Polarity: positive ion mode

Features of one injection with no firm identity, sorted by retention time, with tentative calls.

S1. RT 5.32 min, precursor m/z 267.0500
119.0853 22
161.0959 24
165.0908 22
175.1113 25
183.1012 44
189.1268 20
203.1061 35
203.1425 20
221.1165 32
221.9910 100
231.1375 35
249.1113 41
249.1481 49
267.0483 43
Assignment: C12H16BrN2+; most likely C12H15BrN2 as [M+H]+. No structure assigned. Much of the strong signal is not assigned to this ion.

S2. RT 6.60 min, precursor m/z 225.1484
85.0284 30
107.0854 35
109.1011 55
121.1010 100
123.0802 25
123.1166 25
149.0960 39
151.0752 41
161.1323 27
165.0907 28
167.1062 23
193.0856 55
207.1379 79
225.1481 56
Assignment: C13H21O3+; most likely C13H20O3 as [M+H]+. No structure assigned.
Fragment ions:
85.0284 = C4H5O2+
107.0854 = C8H11+
109.1011 = C8H13+
123.0802 = C8H11O+
123.1166 = C9H15+
149.0960 = C10H13O+
151.0752 = C9H11O2+
161.1323 = C12H17+
165.0907 = C10H13O2+
167.1062 = C10H15O2+
207.1379 = C13H19O2+
225.1481 = C13H21O3+ (precursor)

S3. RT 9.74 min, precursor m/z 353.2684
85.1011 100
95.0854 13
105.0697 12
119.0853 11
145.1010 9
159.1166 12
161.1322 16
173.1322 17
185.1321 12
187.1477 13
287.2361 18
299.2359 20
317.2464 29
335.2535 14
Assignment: C21H37O4+; most likely C21H36O4 as [M+H]+. No structure assigned.
Fragment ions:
85.1011 = C6H13+
95.0854 = C7H11+
105.0697 = C8H9+
119.0853 = C9H11+
159.1166 = C12H15+
161.1322 = C12H17+
173.1322 = C13H17+
185.1321 = C14H17+
187.1477 = C14H19+
287.2361 = C20H31O+
299.2359 = C21H31O+
317.2464 = C21H33O2+

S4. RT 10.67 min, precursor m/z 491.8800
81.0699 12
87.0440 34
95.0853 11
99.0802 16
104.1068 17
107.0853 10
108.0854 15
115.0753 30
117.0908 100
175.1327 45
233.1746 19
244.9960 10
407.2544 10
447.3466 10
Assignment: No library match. No formula scored well. Small ions: 117.0908 C6H13O2+, 115.0753 C6H11O2+, 107.0853 C8H11+, 104.1068 C5H14NO+, 99.0802 C6H11O+, 95.0853 C7H11+, 87.0440 C4H7O2+, 81.0699 C6H9+. Often a marker: 104.1068 (choline); isomers are possible.

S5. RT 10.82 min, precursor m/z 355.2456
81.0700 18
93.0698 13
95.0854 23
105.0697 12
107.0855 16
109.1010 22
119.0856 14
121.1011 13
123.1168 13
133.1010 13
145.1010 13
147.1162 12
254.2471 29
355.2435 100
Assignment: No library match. No formula scored well. Small ions: 147.1162 C11H15+, 123.1168 C9H15+, 119.0856 C9H11+, 109.1010 C8H13+, 107.0855 C8H11+, 105.0697 C8H9+, 95.0854 C7H11+, 93.0698 C7H9+, 81.0700 C6H9+.

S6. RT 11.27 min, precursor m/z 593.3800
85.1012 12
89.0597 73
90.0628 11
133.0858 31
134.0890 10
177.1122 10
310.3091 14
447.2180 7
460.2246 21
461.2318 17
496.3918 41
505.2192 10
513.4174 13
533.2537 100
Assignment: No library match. No formula scored well. Small ions: 89.0597 C4H9O2+, 85.1012 C6H13+. Often a marker: 89.0597 (polyethylene glycol unit); isomers are possible.

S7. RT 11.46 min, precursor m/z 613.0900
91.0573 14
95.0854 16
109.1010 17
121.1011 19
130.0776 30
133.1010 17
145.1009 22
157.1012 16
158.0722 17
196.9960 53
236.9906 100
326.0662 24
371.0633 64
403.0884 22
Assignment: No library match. No formula scored well. Small ions: 157.1012 C12H13+, 109.1010 C8H13+, 95.0854 C7H11+.

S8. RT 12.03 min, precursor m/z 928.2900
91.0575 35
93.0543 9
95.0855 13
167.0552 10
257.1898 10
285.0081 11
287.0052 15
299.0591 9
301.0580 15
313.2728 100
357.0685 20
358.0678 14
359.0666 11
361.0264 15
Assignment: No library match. No formula scored well. Small ions: 95.0855 C7H11+, 93.0543 C3H9O3+.
